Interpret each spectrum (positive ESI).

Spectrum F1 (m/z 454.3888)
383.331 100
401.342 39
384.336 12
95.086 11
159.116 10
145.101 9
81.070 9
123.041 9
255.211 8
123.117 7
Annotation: [M+NH4]+ of C27H48O4; probably 5beta-cholestane-3alpha,7alpha,12alpha,26-tetrol, CC(CO)CCCC(C)C1CCC2C3C(O)CC4CC(O)CCC4(C)C3CC(O)C12C or a near isomer. Class: Steroids and steroid derivatives. Observed at 6.0 min.
Chance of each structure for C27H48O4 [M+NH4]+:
- 5beta-cholestane-3alpha,7alpha,12alpha,26-tetrol, CC(CO)CCCC(C)C1CCC2C3C(O)CC4CC(O)CCC4(C)C3CC(O)C12C, p=0.20
- 5beta-Cholestane-3alpha,7alpha,12alpha,23-tetrol, CC(C)CC(O)CC(C)C1CCC2C3C(O)CC4CC(O)CCC4(C)C3CC(O)C12C, p=0.05
- Cholestane-3,7,12,25-tetrol, CC(CCCC(C)(C)O)C1CCC2C3C(O)CC4CC(O)CCC4(C)C3CC(O)C12C, p=0.04
- 5alpha-Cholestane-3alpha,7alpha,16alpha,26-tetrol, CC(CO)CCCC(C)C1C(O)CC2C3C(O)CC4CC(O)CCC4(C)C3CCC21C, p=0.04
- 5beta-cholestane-3alpha,7alpha,12alpha,24-tetrol, CC(C)C(O)CCC(C)C1CCC2C3C(O)CC4CC(O)CCC4(C)C3CC(O)C12C, p=0.03
- not listed, p=0.64
Peaks:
- m/z 401.342 C27H45O2+ (loss of 2 H2O + NH3)
- m/z 383.331 C27H43O+ (loss of H9NO3)
- m/z 159.116 C12H15+
- m/z 145.101 C11H13+
- m/z 123.117 C9H15+
- m/z 95.086 C7H11+
- m/z 81.070 C6H9+

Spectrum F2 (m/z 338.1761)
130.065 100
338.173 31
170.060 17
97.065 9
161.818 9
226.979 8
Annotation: Fragments with one fitting formula: 130.065 C9H8N+, 97.065 C6H9O+. Often a marker: 130.065 (indole methylene); isomers are possible. Candidate ion formulas, none certain: C21H24NO3+, score 0.31. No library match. Observed at 5.6 min.

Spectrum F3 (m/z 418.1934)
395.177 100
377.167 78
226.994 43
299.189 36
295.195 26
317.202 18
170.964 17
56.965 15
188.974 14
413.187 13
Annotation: Formula: undetermined. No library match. Observed at 5.8 min.

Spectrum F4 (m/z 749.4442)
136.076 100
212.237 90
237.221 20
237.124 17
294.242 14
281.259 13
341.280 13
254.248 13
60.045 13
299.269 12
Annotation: Fragments with one fitting formula: 136.076 C8H10NO+, 60.045 C2H6NO+. Often a marker: 136.076 (tyrosine immonium); isomers are possible. Candidate ion formulas, none certain: C36H65N2O14+, score 0.09. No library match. Observed at 5.6 min.

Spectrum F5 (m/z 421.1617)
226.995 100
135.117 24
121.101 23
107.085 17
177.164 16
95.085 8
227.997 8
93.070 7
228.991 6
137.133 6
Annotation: Fragments with one fitting formula: 137.133 C10H17+, 135.117 C10H15+, 121.101 C9H13+, 107.085 C8H11+, 95.085 C7H11+, 93.070 C7H9+. Formula: undetermined. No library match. Observed at 5.9 min.

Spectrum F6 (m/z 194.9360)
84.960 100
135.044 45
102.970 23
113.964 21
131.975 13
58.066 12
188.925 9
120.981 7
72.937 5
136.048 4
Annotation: Reads as inorganic or metal-containing ion. Observed at 12.1 min.

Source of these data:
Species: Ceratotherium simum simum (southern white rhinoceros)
MS platform: Q Exactive
Study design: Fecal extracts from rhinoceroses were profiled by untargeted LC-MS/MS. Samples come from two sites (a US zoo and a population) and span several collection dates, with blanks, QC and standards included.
Run details: material: feces; latitude and longitude as deposited: 32.88 N, 117.23 W; method: C18 reverse phase, positive ESI, Q Exactive; extract: methanol-water (1:1); sex: female; setting: zoo; health: healthy
Title: SD Zoo - Rhino fecal samples 2019
Repository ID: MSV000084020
